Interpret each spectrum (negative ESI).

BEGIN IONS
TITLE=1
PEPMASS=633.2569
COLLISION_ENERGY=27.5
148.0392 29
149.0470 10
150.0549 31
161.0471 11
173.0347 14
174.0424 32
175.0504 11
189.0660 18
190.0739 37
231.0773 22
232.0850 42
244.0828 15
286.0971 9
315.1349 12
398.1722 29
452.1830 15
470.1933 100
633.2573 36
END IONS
Small ions: 174.0424 C7H4N5O-, 149.0470 C6H5N4O-.

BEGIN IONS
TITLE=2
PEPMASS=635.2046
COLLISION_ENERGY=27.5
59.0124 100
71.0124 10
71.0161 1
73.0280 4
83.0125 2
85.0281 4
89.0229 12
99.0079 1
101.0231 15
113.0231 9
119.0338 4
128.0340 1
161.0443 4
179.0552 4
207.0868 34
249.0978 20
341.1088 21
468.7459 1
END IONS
Formula candidates: C24H35N4O16-, score 0.19.

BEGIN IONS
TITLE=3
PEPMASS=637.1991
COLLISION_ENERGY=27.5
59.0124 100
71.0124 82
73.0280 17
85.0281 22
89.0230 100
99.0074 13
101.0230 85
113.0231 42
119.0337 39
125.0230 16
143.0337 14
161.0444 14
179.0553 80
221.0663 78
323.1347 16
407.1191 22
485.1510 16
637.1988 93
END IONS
Formula candidates: C27H33N4O14-, score 0.09.

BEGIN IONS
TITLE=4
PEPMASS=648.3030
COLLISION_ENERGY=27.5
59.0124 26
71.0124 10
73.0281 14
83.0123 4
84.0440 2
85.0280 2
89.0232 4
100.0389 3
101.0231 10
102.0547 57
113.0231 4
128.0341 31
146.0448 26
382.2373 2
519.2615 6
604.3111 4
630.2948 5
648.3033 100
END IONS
Not annotated.

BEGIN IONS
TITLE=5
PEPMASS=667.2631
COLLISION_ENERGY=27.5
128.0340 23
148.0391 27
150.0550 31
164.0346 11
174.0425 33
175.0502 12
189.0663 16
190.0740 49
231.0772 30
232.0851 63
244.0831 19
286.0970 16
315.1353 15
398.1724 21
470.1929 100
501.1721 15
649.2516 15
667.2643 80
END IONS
Small ions: 174.0425 C7H4N5O-. Formula candidates: C34H35N8O7-, score 0.18.

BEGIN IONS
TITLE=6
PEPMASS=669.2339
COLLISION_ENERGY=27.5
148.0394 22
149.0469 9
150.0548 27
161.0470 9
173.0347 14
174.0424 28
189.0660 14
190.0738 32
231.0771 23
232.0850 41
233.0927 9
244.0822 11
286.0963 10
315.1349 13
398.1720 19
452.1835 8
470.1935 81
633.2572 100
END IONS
Mass differences fit HCl to 633.2572. Small ions: 174.0424 C7H4N5O-, 149.0469 C6H5N4O-.

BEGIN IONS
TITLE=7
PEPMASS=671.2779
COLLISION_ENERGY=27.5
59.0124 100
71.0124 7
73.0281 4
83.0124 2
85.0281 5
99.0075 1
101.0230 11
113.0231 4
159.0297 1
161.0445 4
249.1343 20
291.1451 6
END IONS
Formula candidates: C29H43N4O14-, score 0.10.

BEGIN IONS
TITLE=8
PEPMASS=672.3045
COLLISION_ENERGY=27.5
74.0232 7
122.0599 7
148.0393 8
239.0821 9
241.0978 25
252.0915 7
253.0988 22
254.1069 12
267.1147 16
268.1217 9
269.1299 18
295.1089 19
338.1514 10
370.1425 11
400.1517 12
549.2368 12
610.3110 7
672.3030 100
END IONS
Best ion formula, uncertain: C36H42N5O8-.
Annotated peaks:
  m/z 672.3030 precursor
  m/z 549.2368 C29H33N4O7-
  m/z 400.1517 C20H22N3O6-
  m/z 370.1425 C19H20N3O5-
  m/z 338.1514 C19H20N3O3-
  m/z 295.1089 C17H15N2O3-
  m/z 269.1299 C16H17N2O2-
  m/z 268.1217 C14H14N5O-
  m/z 267.1147 C16H15N2O2-
  m/z 254.1069 C15H14N2O2-•
  m/z 253.0988 C15H13N2O2-
  m/z 252.0915 C15H12N2O2-•
  m/z 148.0393 C6H4N4O-•
  m/z 122.0599 C5H6N4-•

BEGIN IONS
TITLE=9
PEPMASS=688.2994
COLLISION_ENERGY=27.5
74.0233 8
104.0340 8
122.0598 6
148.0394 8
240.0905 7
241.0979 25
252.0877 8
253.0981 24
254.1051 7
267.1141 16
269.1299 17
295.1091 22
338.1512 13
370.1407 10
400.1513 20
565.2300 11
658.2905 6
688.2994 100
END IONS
Mass differences fit CH2O to 658.2905.

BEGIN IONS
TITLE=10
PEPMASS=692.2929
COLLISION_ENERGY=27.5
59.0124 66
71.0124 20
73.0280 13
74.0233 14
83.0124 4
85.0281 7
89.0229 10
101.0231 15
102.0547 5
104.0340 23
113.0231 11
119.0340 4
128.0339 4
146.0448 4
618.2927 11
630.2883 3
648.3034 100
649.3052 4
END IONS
Mass differences fit CO2 to 648.3034, C2H2O3 to 618.2927.

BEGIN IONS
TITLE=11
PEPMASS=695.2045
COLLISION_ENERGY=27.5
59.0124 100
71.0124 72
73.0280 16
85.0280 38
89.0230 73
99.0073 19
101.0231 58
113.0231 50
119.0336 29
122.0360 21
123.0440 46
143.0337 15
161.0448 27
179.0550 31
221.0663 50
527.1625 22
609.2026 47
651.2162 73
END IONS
Mass differences fit CO2 to 651.2162. Small ions: 122.0360 C5H4N3O-.

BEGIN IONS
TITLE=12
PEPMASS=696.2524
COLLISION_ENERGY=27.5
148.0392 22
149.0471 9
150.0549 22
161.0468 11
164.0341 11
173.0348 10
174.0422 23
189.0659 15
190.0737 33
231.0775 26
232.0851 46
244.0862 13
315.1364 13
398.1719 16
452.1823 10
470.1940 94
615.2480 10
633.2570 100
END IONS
Small ions: 174.0422 C7H4N5O-, 161.0468 C7H5N4O-, 149.0471 C6H5N4O-. Formula candidates: C33H38N5O12-, score 0.08.

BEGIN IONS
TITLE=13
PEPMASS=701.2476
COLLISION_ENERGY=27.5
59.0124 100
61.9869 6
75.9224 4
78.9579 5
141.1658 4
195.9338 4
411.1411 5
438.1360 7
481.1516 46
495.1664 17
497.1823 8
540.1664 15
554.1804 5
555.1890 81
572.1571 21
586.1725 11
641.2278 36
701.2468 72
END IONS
Mass differences fit C2H4O2 to 641.2278. Formula candidates: C33H38FN4O12-, score 0.81. The first would be C33H39FN4O12 as [M-H]-. If C33H38FN4O12-: main product ions: 641.2278 C31H34FN4O10-, 495.1664 C27H27O9-, 438.1360 C24H21FNO6-.

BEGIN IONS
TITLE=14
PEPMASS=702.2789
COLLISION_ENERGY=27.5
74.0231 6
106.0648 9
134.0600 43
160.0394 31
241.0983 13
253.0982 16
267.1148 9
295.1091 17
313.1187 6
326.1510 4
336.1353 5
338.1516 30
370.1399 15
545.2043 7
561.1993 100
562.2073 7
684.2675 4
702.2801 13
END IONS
No annotation.

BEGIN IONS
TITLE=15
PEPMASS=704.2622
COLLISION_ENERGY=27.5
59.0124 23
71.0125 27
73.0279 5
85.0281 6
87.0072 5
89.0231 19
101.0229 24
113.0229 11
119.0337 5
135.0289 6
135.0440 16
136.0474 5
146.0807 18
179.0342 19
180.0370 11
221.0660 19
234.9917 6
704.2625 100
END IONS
Best ion formula, uncertain: C28H42N5O16-.
Structure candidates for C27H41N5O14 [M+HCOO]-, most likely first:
  [N-]=[N+]=NCc1cc(C(=O)NCCCOC2OC(CO)C(O)C(O)C2O)cc(C(=O)NCCCOC2OC(CO)C(O)C(O)C2O)c1: 0.38
  something else: 0.62
Annotated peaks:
  m/z 704.2625 precursor
  m/z 179.0342 C7H5N3O3-•
  m/z 135.0440 C6H5N3O-•
  m/z 113.0229 C3H3N3O2-•

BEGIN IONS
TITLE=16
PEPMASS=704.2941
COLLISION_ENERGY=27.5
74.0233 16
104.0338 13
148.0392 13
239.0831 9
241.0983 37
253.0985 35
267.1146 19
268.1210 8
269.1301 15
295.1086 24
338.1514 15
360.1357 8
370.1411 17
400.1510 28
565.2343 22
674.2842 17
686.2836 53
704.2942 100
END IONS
Mass differences fit H2O to 686.2836, CH2O to 674.2842.

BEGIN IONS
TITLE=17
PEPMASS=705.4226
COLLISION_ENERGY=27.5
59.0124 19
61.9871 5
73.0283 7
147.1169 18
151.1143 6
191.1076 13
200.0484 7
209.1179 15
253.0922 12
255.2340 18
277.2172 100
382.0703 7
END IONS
Best ion formula, uncertain: C39H61O11-.
Annotated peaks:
  m/z 277.2172 C18H29O2-
  m/z 255.2340 C16H31O2-
  m/z 209.1179 C12H17O3-
  m/z 191.1076 C12H15O2-

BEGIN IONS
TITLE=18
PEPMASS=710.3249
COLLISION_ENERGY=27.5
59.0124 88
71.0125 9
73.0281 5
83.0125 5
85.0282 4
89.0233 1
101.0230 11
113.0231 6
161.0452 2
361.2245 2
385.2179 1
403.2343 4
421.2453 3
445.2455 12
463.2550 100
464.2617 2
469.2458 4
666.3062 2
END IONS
No annotation.

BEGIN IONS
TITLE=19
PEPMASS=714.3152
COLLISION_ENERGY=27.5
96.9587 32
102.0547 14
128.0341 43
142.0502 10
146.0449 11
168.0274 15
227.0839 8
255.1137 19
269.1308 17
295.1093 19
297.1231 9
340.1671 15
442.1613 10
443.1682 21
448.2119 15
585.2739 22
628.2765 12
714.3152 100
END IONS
Mass differences fit C5H7NO3 to 585.2739.

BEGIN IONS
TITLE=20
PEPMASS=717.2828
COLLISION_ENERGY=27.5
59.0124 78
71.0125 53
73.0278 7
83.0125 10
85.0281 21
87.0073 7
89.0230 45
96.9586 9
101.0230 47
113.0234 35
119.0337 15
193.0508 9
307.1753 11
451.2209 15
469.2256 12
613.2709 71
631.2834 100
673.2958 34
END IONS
Mass differences fit CO2 to 673.2958, C3H2O3 to 631.2834. Formula candidates: C30H45N4O16-, score 0.11.

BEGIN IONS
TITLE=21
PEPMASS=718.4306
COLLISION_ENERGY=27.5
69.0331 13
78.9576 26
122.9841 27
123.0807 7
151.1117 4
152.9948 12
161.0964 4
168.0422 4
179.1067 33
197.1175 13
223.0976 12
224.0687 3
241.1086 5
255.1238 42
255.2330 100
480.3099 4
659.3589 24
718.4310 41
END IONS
Probably PC 28:3;O3, C36H66NO11P, as [M-H]-.
Annotated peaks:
  m/z 718.4310 precursor
  m/z 659.3589 C33H56O11P- (C3H9N lost)
  m/z 480.3099 C23H47NO7P-
  m/z 255.2330 C16H31O2-
  m/z 255.1238 C13H19O5-
  m/z 241.1086 C12H17O5-
  m/z 223.0976 C12H15O4-

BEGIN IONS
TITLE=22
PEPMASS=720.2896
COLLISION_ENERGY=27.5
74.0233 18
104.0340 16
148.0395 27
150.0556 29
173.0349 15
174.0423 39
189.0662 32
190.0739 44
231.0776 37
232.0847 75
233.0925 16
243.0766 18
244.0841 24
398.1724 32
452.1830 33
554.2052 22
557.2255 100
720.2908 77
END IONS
Small ions: 174.0423 C7H4N5O-.

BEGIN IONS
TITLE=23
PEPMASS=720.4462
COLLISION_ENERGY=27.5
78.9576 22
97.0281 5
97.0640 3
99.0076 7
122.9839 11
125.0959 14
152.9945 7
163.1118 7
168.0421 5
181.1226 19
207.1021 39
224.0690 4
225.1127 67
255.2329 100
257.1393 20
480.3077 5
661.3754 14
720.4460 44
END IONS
A weak lead: PC 28:2;O3, C36H68NO11P, [M-H]-.
Annotated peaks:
  m/z 720.4460 precursor
  m/z 661.3754 C33H58O11P- (C3H9N lost)
  m/z 257.1393 C13H21O5-
  m/z 255.2329 C16H31O2-
  m/z 225.1127 C12H17O4-
  m/z 207.1021 C12H15O3-

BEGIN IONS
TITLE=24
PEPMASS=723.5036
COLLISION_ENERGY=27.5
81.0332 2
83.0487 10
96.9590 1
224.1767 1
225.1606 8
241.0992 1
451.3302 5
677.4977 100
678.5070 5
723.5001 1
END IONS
Unknown.

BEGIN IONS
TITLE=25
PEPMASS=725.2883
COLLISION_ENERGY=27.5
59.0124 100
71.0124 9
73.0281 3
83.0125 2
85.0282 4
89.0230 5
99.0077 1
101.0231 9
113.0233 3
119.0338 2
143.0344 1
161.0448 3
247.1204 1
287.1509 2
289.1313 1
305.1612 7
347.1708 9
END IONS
Best ion formula, uncertain: C31H49O19-.

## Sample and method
Study organism: Physcomitrium patens
Instrument: Q Exactive
Project: Reference metabolome of Physcomitrium patens, several tissues, redundant spectra removed
